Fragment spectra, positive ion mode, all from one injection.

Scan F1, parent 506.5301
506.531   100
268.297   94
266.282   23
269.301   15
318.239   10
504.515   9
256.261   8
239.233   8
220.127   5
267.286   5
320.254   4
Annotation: Tentative composition C34H68NO+. tR 9.8 min.

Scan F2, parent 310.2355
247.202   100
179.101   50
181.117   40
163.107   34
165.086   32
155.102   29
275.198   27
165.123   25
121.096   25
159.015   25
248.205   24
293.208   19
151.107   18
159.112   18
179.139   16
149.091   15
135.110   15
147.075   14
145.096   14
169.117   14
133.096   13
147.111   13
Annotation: Tentative composition C18H32NO3+. The call may need more than this one scan. Much of the strong signal is not assigned to this ion. tR 8.4 min.

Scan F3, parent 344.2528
180.097   100 "C5H14N3O4+"
199.176   56
231.167   17
187.139   10
181.100   10
250.140   8
200.180   7
166.082   6 "C4H12N3O4+"
297.121   5
226.104   5
152.102   5
204.134   5 "C8H18N3O3+"
197.125   4
185.160   4
302.138   4
142.118   3
208.092   3
180.062   3
148.070   3
140.065   3
213.109   3
198.108   3
Annotation: Tentative composition C17H34N3O4+. Estimated probability 0.60. tR 3.8 min.

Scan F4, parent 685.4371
685.437   100 "C42H63NaO4P+ precursor"
552.333   24 "C32H50NaO4P+•"
608.396   18 "C36H58NaO4P+•"
496.270   14 "C28H42NaO4P+•"
553.336   9
609.399   7
551.330   6 "C34H48O4P+"
495.267   5 "C30H40O4P+"
664.459   5
497.273   4
607.392   3 "C38H56O4P+ (C4H7Na lost)"
665.462   2
318.239   2
440.206   2
280.261   2
177.107   1
610.402   1
554.340   1
366.260   1
283.261   1
311.294   1
133.081   1
Annotation: Ion C42H63NaO4P+, likely [M+Na]+ of C42H63O4P; structure open. Estimated probability 0.75. tR 11.8 min.
Possible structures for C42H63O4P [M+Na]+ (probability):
Tris(2,4-di-tert-butylphenyl)phosphate, CC(C)(C)c1ccc(OP(=O)(Oc2ccc(C(C)(C)C)cc2C(C)(C)C)Oc2ccc(C(C)(C)C)cc2C(C)(C)C)c(C(C)(C)C)c1: 30%
not listed: 70%

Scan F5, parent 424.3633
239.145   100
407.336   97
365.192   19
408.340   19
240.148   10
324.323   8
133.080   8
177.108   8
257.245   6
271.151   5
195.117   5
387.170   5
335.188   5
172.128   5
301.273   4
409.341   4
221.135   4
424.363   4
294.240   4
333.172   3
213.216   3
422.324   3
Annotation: Tentative composition C22H50NO6+. tR 10.5 min.

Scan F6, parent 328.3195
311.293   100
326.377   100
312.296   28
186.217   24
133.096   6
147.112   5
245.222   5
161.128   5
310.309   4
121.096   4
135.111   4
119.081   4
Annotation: Tentative composition C20H42NO2+. This scan alone may not settle the call. Much of the strong signal is not assigned to this ion. tR 9.3 min.

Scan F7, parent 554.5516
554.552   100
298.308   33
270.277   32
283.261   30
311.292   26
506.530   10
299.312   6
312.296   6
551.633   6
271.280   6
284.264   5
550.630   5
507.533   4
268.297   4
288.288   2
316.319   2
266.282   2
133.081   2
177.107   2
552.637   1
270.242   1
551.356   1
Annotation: Composition C35H72NO3+; not identified further. tR 11.9 min.

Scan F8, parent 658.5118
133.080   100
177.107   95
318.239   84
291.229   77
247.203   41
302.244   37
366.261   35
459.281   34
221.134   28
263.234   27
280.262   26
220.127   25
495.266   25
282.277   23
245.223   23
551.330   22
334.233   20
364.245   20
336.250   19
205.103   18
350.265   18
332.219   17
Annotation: Tentative composition C33H72NO11+. The call may need more than this one scan. tR 10.6 min.

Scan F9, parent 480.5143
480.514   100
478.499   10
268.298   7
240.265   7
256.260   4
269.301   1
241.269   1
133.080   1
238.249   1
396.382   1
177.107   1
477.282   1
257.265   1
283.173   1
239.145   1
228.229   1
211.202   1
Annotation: Tentative composition C32H66NO+. tR 12.4 min.

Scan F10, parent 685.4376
685.438   100 "C42H63NaO4P+ precursor"
552.334   23 "C32H50NaO4P+•"
608.397   17
496.270   15 "C28H42NaO4P+•"
553.337   7
609.400   6
495.268   6
551.331   6
664.459   5
497.274   4
665.462   3
607.394   2
318.239   2
283.261   2
280.261   2
440.207   2
610.405   2
366.261   2
279.229   2
320.254   1
194.112   1
364.245   1
Annotation: [M+Na]+ of C42H63O4P; best candidate, uncertain: Tris(2,4-di-tert-butylphenyl)phosphate, CC(C)(C)c1ccc(OP(=O)(Oc2ccc(C(C)(C)C)cc2C(C)(C)C)Oc2ccc(C(C)(C)C)cc2C(C)(C)C)c(C(C)(C)C)c1. Another ion of the same compound would help confirm this. Estimated probability 0.63. tR 11.8 min.

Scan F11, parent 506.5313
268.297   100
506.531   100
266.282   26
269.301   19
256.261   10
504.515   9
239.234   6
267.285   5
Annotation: Tentative composition C34H68NO+. tR 10.9 min.

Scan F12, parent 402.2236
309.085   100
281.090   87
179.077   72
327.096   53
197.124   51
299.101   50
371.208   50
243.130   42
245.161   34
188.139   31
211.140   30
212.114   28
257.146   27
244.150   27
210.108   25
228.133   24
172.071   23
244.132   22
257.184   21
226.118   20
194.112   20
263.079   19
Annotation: Tentative composition C18H32N3O7+. The call may need more than this one scan. tR 6.6 min.

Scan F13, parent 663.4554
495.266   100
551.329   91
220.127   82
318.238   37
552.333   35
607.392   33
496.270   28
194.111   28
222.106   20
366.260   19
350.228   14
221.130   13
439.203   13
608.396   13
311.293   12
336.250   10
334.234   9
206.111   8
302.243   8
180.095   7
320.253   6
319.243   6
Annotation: Tentatively Tris(2,4-di-tert-butylphenyl)phosphate, CC(C)(C)c1ccc(OP(=O)(Oc2ccc(C(C)(C)C)cc2C(C)(C)C)Oc2ccc(C(C)(C)C)cc2C(C)(C)C)c(C(C)(C)C)c1 or a related isomer (C42H63O4P, [M+H]+). tR 11.5 min.

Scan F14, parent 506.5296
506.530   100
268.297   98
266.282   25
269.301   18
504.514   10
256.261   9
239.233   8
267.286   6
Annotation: Tentative composition C34H68NO+. tR 10.8 min.

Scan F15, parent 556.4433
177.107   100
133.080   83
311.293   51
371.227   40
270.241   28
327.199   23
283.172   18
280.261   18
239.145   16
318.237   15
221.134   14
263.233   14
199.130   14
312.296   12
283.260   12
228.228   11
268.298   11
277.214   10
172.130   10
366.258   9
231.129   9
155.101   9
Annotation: Ion C28H62NO9+, likely [M+NH4]+ of C28H58O9; structure open. Much of the strong signal is not assigned to this ion. tR 10.2 min.

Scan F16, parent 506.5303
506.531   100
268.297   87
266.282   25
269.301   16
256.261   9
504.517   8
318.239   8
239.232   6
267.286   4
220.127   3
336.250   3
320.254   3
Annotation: Tentative composition C34H68NO+. tR 9.8 min.

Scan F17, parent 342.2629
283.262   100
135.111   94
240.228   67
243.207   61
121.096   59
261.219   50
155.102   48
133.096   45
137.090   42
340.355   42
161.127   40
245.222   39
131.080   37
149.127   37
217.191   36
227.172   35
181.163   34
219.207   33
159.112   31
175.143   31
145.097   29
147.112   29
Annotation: Tentative composition C19H36NO4+. The call may need more than this one scan. Much of the strong signal is not assigned to this ion. tR 9.0 min.

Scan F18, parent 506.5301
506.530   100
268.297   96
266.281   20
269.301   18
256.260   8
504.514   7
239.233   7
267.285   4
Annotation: Tentative composition C34H68NO+. Much of the strong signal is not assigned to this ion. tR 11.9 min.

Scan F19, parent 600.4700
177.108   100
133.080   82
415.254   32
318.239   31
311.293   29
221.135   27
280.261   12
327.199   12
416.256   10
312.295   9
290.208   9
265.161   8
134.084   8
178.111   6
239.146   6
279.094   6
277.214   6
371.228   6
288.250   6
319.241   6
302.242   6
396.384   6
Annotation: Tentative composition C30H66NO10+. Much of the strong signal is not assigned to this ion. tR 10.1 min.

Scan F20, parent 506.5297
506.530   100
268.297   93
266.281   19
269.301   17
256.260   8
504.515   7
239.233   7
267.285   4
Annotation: Tentative composition C34H68NO+. Much of the strong signal is not assigned to this ion. tR 12.0 min.

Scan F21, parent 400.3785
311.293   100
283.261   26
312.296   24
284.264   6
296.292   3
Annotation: Tentative composition C24H50NO3+. tR 9.6 min.

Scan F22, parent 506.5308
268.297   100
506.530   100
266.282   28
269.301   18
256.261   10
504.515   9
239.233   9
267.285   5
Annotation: Tentative composition C34H68NO+. tR 10.6 min.

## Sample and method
Organism: Aspergillus terreus
Instrument: impact II
This injection: medium: YPD; strain: NIH2624; method: impact II
Project: Aspergillus terreus NIH2624 in different media
